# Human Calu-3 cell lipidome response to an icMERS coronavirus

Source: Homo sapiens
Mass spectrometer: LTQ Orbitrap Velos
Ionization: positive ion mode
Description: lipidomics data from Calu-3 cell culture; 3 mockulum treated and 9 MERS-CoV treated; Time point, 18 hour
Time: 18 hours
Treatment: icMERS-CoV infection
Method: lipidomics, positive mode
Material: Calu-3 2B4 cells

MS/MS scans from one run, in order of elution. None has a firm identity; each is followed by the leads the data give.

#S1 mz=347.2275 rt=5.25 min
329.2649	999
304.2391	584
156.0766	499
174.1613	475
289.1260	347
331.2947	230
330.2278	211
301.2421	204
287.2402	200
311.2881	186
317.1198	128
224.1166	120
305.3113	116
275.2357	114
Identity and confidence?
Tentative composition C18H32N2NaO3+. Another ion of the same compound would help confirm this.

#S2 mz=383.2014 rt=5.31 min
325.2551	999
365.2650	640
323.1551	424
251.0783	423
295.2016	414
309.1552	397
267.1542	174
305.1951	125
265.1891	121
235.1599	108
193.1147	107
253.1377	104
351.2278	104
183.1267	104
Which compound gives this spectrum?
Tentative composition C18H32NaO7+. This scan alone may not settle the call. Much of the strong signal is not assigned to this ion.

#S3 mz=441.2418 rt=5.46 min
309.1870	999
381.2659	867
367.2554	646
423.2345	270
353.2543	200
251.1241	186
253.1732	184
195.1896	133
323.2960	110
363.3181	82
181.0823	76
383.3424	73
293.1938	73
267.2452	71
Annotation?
Ion formula C21H38NaO8+; adduct and structure open. This scan alone may not settle the call.
